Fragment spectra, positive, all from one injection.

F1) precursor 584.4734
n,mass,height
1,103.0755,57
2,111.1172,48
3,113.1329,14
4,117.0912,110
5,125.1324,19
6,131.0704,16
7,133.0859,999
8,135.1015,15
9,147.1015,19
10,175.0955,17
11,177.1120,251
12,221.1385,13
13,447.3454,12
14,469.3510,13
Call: Small ions: 133.0859 C6H13O3+, 117.0912 C6H13O2+, 103.0755 C5H11O2+. Possible markers: 133.0859 (polyethylene glycol unit). Observed at 393 s.

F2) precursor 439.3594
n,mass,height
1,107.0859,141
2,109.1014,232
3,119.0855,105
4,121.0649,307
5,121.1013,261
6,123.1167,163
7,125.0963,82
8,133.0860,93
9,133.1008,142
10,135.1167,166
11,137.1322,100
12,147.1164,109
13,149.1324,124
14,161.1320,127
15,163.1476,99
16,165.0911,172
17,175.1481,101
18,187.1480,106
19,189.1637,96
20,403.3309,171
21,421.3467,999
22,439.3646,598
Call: Small ions: 165.0911 C10H13O2+, 163.1476 C12H19+, 161.1320 C12H17+, 149.1324 C11H17+, 147.1164 C11H15+, 137.1322 C10H17+, 135.1167 C10H15+, 133.1008 C10H13+, 133.0860 C6H13O3+, 125.0963 C8H13O+, 123.1167 C9H15+, 121.0649 C8H9O+, 119.0855 C9H11+, 109.1014 C8H13+, 107.0859 C8H11+. Observed at 394 s.

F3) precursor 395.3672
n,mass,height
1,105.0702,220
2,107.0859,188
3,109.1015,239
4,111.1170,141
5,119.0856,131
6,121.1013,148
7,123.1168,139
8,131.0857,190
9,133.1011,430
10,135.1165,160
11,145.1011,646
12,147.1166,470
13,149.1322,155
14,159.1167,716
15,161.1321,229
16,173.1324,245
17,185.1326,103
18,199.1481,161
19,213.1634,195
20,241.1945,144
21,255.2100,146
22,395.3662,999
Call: Small ions: 173.1324 C13H17+, 161.1321 C12H17+, 159.1167 C12H15+, 149.1322 C11H17+, 147.1166 C11H15+, 145.1011 C11H13+, 135.1165 C10H15+, 133.1011 C10H13+, 131.0857 C10H11+, 123.1168 C9H15+, 119.0856 C9H11+, 111.1170 C8H15+, 109.1015 C8H13+, 107.0859 C8H11+, 105.0702 C8H9+. Observed at 398 s.

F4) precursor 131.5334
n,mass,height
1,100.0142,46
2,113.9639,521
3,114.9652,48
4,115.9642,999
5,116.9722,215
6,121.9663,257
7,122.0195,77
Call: Likely inorganic or metal-containing ion. Observed at 398 s.

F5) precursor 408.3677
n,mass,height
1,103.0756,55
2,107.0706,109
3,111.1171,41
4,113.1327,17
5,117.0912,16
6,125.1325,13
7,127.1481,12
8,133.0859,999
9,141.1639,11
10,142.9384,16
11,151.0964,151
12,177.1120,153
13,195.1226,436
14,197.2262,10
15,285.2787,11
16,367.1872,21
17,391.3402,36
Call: Small ions: 151.0964 C6H15O4+, 133.0859 C6H13O3+, 107.0706 C4H11O3+, 103.0756 C5H11O2+. Possible markers: 133.0859 (polyethylene glycol unit). Observed at 399 s.

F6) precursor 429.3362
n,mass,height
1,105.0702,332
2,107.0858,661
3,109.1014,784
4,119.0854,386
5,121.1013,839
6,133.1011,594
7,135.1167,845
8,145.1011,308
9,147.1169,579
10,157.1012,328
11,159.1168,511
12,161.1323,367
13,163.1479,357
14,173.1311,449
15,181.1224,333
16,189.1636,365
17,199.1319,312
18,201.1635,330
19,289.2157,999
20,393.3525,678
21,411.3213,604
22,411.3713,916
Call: Small ions: 163.1479 C12H19+, 161.1323 C12H17+, 159.1168 C12H15+, 157.1012 C12H13+, 147.1169 C11H15+, 145.1011 C11H13+, 135.1167 C10H15+, 133.1011 C10H13+, 119.0854 C9H11+, 109.1014 C8H13+, 107.0858 C8H11+, 105.0702 C8H9+. Observed at 399 s.

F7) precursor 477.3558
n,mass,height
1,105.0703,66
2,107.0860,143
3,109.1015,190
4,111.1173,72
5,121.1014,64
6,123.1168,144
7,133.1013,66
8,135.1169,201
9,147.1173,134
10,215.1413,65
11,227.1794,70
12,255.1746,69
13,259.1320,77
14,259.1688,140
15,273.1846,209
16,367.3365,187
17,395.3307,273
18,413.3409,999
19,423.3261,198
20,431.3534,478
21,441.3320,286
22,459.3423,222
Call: Small ions: 147.1173 C11H15+, 135.1169 C10H15+, 133.1013 C10H13+, 123.1168 C9H15+, 111.1173 C8H15+, 109.1015 C8H13+, 107.0860 C8H11+, 105.0703 C8H9+. Observed at 399 s.

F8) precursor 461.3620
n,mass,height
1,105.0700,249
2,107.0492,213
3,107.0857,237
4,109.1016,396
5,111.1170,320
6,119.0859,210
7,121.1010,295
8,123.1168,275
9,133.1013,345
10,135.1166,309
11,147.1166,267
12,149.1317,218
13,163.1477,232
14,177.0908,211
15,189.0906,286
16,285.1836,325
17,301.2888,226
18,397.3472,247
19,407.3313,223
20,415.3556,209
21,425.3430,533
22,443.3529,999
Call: Small ions: 163.1477 C12H19+, 147.1166 C11H15+, 135.1166 C10H15+, 133.1013 C10H13+, 123.1168 C9H15+, 119.0859 C9H11+, 111.1170 C8H15+, 109.1016 C8H13+, 107.0857 C8H11+, 107.0492 C7H7O+, 105.0700 C8H9+. Observed at 400 s.

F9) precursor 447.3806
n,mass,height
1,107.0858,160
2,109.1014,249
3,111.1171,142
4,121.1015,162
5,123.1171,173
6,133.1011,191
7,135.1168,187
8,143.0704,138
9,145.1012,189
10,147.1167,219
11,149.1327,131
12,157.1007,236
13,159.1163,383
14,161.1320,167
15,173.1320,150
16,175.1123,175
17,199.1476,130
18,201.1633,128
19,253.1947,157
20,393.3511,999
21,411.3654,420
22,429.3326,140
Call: Small ions: 173.1320 C13H17+, 161.1320 C12H17+, 159.1163 C12H15+, 157.1007 C12H13+, 149.1327 C11H17+, 147.1167 C11H15+, 145.1012 C11H13+, 143.0704 C7H11O3+, 135.1168 C10H15+, 133.1011 C10H13+, 123.1171 C9H15+, 111.1171 C8H15+, 109.1014 C8H13+, 107.0858 C8H11+. Observed at 402 s.

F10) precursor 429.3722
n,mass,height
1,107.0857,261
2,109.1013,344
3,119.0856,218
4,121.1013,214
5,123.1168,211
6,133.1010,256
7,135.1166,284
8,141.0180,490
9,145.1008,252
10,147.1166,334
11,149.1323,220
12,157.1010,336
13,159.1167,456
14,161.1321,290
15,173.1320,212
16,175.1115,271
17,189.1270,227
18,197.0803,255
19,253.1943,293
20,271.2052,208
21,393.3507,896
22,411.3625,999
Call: Small ions: 173.1320 C13H17+, 161.1321 C12H17+, 159.1167 C12H15+, 157.1010 C12H13+, 149.1323 C11H17+, 147.1166 C11H15+, 145.1008 C11H13+, 141.0180 C6H5O4+, 135.1166 C10H15+, 133.1010 C10H13+, 123.1168 C9H15+, 119.0856 C9H11+, 109.1013 C8H13+, 107.0857 C8H11+. Observed at 403 s.

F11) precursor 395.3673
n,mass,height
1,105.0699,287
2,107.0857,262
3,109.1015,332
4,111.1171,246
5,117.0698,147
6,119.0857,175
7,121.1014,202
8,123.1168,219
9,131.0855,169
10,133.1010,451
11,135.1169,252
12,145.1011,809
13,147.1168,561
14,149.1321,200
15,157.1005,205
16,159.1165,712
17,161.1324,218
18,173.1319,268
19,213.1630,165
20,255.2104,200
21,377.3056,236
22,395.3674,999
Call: Small ions: 173.1319 C13H17+, 161.1324 C12H17+, 159.1165 C12H15+, 157.1005 C12H13+, 149.1321 C11H17+, 147.1168 C11H15+, 145.1011 C11H13+, 135.1169 C10H15+, 133.1010 C10H13+, 131.0855 C10H11+, 123.1168 C9H15+, 119.0857 C9H11+, 117.0698 C9H9+, 111.1171 C8H15+, 109.1015 C8H13+, 107.0857 C8H11+, 105.0699 C8H9+. Observed at 404 s.

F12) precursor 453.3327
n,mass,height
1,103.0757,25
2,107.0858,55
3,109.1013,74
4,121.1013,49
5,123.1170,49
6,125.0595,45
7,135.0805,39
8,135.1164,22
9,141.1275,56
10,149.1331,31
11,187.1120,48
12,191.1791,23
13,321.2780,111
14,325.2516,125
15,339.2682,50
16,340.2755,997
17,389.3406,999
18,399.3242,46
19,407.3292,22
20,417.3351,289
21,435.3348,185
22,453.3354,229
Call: Small ions: 141.1275 C9H17O+, 109.1013 C8H13+, 107.0858 C8H11+. Observed at 406 s.

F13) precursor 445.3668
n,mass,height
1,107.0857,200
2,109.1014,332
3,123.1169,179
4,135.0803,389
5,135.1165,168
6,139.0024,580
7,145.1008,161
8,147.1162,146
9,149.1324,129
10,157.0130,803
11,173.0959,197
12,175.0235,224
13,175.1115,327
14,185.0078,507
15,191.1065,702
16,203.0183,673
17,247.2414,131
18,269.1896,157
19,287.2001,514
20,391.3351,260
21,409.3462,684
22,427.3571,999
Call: Small ions: 157.0130 C6H5O5+, 149.1324 C11H17+, 147.1162 C11H15+, 145.1008 C11H13+, 135.1165 C10H15+, 135.0803 C9H11O+, 123.1169 C9H15+, 109.1014 C8H13+, 107.0857 C8H11+. Observed at 407 s.

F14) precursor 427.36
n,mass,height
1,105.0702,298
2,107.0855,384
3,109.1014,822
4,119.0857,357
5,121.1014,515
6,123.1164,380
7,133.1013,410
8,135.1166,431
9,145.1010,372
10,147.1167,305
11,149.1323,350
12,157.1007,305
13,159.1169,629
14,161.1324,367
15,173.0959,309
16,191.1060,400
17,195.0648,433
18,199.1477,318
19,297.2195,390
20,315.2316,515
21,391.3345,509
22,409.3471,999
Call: Small ions: 161.1324 C12H17+, 159.1169 C12H15+, 157.1007 C12H13+, 149.1323 C11H17+, 147.1167 C11H15+, 145.1010 C11H13+, 135.1166 C10H15+, 133.1013 C10H13+, 123.1164 C9H15+, 119.0857 C9H11+, 109.1014 C8H13+, 107.0855 C8H11+, 105.0702 C8H9+. Observed at 410 s.

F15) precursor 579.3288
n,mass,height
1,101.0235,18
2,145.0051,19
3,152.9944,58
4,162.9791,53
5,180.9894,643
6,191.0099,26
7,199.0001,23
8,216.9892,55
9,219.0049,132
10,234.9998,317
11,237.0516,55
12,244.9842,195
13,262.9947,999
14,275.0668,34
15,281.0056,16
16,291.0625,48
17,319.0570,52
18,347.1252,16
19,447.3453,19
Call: Not annotated. Observed at 410 s.

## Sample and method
Organisms in the study include: Homo sapiens, Felis catus
Mass spectrometer: qExactive
Sample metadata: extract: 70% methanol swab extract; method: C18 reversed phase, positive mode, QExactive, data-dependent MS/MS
Study: Fermentation Festival Samples GNPS
Keywords: Fermentation
Accession: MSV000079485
